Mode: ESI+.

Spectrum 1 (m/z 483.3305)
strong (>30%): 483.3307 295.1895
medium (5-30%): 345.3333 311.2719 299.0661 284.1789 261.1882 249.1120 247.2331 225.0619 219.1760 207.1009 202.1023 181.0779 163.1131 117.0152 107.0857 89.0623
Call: By mass alone: 107.0857 C8H11+. No confident formula. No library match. RT = 8.2 min

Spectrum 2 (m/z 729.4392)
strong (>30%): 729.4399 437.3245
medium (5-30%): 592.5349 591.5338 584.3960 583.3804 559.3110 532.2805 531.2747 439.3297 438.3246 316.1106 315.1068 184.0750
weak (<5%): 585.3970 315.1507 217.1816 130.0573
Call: Neutral losses: C6H10O4 to 583.3804. No confident formula. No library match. RT = 8.3 min

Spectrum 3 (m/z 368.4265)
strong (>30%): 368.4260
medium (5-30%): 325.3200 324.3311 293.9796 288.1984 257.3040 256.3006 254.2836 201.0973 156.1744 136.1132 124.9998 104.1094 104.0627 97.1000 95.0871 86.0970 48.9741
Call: Likely formula C25H54N ([M]+, ion C25H54N+). RT = 8.3 min

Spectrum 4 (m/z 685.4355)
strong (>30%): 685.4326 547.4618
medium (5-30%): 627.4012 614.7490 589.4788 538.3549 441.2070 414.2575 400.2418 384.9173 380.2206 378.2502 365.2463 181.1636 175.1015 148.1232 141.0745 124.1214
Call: Composition C42H63NaO4P+; not identified further. Another ion of the same compound would help confirm this. RT = 8.3 min

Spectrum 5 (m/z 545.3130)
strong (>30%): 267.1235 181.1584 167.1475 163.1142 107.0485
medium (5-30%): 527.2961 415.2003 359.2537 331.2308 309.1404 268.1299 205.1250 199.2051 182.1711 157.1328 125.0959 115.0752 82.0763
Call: Best ion formula, uncertain: C31H45O8+. RT = 8.5 min

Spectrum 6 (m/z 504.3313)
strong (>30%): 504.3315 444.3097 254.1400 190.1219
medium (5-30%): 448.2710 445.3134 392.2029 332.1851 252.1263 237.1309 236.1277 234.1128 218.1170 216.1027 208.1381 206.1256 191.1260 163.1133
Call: Neutral losses: C4H8 to 448.2710, C2H4O2 to 444.3097. No confident formula. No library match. RT = 8.8 min

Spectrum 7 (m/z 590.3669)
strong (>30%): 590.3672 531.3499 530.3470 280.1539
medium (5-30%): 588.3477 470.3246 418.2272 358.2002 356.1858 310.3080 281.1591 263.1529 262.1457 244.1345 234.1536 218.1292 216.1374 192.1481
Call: Neutral losses: C2H4O2 to 530.3470. Ranked ion formulas (unconfirmed): C26H57NO11P+, score 0.30. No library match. RT = 8.8 min

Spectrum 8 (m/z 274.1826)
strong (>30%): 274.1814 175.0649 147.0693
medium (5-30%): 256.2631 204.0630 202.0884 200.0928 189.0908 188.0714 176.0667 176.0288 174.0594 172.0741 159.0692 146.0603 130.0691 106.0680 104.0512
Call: Best ion formula, uncertain: C17H24NO2+. A better scan would help confirm this. Much of the strong signal is not assigned to this ion. RT = 8.9 min

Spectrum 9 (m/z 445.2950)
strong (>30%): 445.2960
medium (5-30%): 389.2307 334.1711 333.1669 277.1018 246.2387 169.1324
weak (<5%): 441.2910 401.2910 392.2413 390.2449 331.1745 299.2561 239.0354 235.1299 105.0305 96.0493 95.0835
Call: Best ion formula, uncertain: C25H42NaO5+. Another ion of the same compound would help confirm this. RT = 9.0 min

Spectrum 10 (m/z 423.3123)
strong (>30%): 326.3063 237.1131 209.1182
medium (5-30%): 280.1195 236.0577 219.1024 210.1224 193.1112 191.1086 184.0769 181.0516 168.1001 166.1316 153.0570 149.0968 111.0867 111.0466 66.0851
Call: Best ion formula, uncertain: C25H43O5+. RT = 9.0 min.
Annotated peaks: 237.1131 C13H17O4+ | 219.1024 C13H15O3+ | 209.1182 C12H17O3+ | 149.0968 C10H13O+

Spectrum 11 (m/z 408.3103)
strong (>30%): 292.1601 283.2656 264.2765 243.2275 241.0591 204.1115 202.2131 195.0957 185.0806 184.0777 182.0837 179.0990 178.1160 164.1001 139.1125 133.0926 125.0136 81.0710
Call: Best ion formula, uncertain: C24H42NO4+. RT = 9.0 min

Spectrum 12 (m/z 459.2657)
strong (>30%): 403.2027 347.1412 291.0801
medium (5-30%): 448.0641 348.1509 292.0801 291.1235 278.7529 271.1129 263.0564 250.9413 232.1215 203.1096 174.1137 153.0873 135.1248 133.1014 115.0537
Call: Neutral losses: C4H8 to 403.2027. By mass alone: 133.1014 C10H13+. No confident formula. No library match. RT = 9.1 min

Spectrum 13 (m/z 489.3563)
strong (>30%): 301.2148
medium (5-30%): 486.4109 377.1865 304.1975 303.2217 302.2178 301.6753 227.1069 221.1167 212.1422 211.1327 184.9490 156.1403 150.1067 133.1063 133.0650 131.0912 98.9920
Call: Best ion formula, uncertain: C30H49O5+. RT = 9.2 min.
Annotated peaks: 301.2148 C20H29O2+ | 227.1069 C15H15O2+ | 221.1167 C13H17O3+ | 211.1327 C12H19O3+ | 133.0650 C9H9O+

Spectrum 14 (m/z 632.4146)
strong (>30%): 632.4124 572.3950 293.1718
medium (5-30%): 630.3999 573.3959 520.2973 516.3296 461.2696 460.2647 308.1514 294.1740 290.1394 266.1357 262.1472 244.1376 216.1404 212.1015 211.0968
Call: Neutral losses: C2H4O2 to 572.3950. No confident formula. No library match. RT = 9.5 min

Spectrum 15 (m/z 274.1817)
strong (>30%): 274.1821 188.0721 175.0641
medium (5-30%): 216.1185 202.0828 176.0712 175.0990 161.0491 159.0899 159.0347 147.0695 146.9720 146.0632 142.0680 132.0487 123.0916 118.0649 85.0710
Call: Likely formula C17H23NO2 ([M+H]+, ion C17H24NO2+). RT = 9.5 min.
Annotated peaks: 274.1821 precursor | 188.0721 C11H10NO2+ (loss of C6H14) | 176.0712 C10H10NO2+ (loss of C7H14) | 118.0649 C8H8N+
Candidates for C17H23NO2 [M+H]+, with the chance of each: 3-hydroxy-2-octyl-1H-quinolin-4-one, CCCCCCCCc1nc2ccccc2c(O)c1O (in silico), p=5% | 1-hydroxy-2-octylquinolin-4-one, CCCCCCCCc1cc(=O)c2ccccc2n1O, p=5% | not listed, p=90%

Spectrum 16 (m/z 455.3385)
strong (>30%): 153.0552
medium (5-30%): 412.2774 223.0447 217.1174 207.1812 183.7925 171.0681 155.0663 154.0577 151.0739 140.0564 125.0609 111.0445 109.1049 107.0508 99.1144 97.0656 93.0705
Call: By mass alone: 125.0609 C7H9O2+, 97.0656 C6H9O+, 93.0705 C7H9+. No confident formula. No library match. RT = 9.7 min

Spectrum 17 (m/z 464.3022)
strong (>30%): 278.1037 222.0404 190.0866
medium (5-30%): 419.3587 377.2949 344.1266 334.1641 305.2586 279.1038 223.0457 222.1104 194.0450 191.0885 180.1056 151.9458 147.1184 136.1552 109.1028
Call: Ranked ion formulas (unconfirmed): C26H42NO6+, score 0.22. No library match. RT = 9.7 min

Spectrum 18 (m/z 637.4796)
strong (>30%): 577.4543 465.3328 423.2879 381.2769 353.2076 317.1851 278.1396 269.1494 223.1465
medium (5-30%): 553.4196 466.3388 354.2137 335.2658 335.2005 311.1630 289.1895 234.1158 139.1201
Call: Best ion formula, uncertain: C36H65N2O7+. Another ion of the same compound would help confirm this. RT = 9.8 min.
Annotated peaks: 577.4543 C34H61N2O5+ (loss of C2H4O2) | 553.4196 C31H57N2O6+ (loss of C5H8O) | 465.3328 C26H45N2O5+ | 423.2879 C23H39N2O5+ | 381.2769 C21H37N2O4+ | 353.2076 C18H29N2O5+ | 335.2005 C23H27O2+ | 317.1851 C18H25N2O3+ | 311.1630 C20H23O3+ | 289.1895 C17H25N2O2+ | 278.1396 C15H20NO4+ | 269.1494 C13H21N2O4+ | 223.1465 C17H19+

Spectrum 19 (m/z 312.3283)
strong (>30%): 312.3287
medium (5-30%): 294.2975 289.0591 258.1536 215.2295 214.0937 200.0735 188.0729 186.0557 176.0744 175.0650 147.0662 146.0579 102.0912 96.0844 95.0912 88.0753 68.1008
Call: Best ion formula, uncertain: C20H42NO+. A better scan would help confirm this. Much of the strong signal is not assigned to this ion. RT = 9.9 min

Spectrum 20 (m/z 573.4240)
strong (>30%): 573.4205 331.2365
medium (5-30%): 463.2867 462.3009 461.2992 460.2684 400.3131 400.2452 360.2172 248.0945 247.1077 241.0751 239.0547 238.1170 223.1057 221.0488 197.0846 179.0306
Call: Best ion formula, uncertain: C32H58N2NaO5+. Another ion of the same compound would help confirm this. RT = 9.9 min.
Annotated peaks: 573.4205 precursor | 461.2992 C24H42N2NaO5+ | 400.2452 C22H35NNaO4+ | 360.2172 C19H31NNaO4+ | 223.1057 C9H16N2NaO3+ | 179.0306 C7H8NaO4+

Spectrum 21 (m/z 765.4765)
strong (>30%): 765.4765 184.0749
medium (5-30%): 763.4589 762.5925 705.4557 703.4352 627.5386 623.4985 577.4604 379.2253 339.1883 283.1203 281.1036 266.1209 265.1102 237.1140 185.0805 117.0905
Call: Neutral losses: C2H4O2 to 705.4557. No confident formula. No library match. RT = 10.0 min

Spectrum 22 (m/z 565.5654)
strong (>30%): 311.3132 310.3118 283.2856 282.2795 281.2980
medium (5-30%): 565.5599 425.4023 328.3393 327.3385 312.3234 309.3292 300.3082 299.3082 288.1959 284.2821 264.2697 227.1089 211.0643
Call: Best ion formula, uncertain: C36H73N2O2+. RT = 10.3 min.
Annotated peaks: 327.3385 C20H43N2O+ | 310.3118 C20H40NO+ | 309.3292 C20H41N2+ | 299.3082 C18H39N2O+ | 282.2795 C18H36NO+ | 264.2697 C18H34N+
Candidates for C36H72N2O2 [M+H]+, with the chance of each: N-[2-(hexadecanoylamino)ethyl]octadecanamide, CCCCCCCCCCCCCCCCCC(=O)NCCNC(=O)CCCCCCCCCCCCCCC, p=29% | N-[4-(hexadecanoylamino)butyl]hexadecanamide, CCCCCCCCCCCCCCCC(=O)NCCCCNC(=O)CCCCCCCCCCCCCCC, p=8% | not listed, p=63%

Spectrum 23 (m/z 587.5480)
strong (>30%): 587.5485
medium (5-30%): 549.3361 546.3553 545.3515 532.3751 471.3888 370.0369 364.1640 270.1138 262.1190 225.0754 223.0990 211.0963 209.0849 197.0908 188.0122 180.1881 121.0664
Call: Composition C36H72N2NaO2+; not identified further. Another ion of the same compound would help confirm this. RT = 10.3 min

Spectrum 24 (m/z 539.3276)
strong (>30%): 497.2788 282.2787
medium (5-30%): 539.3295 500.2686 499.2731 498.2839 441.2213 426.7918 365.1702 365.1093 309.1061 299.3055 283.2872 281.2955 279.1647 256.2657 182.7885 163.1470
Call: Best ion formula, uncertain: C31H49NaO4P+. Another ion of the same compound would help confirm this. Much of the strong signal is not assigned to this ion. RT = 10.4 min

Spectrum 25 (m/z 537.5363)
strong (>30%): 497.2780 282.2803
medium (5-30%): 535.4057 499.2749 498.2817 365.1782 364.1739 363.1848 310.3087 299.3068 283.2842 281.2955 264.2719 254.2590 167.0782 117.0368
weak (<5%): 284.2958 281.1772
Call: Best ion formula, uncertain: C34H69N2O2+. RT = 10.4 min.
Annotated peaks: 310.3087 C20H40NO+ | 299.3068 C18H39N2O+ | 284.2958 C18H38NO+ | 282.2803 C18H36NO+ | 281.2955 C18H37N2+
Candidates for C34H68N2O2 [M+H]+, with the chance of each: N-[2-(hexadecanoylamino)ethyl]hexadecanamide, CCCCCCCCCCCCCCCC(=O)NCCNC(=O)CCCCCCCCCCCCCCC, p=20% | not listed, p=80%

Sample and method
Source given for the study: Homo sapiens
Instrument: maXis
Preparation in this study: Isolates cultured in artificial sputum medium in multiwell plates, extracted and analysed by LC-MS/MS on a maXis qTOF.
Material: culture
Medium: artificial sputum medium
Study: CF Strains ASM Media
Keywords: Cystic Fibrosis, isolates, pathogen
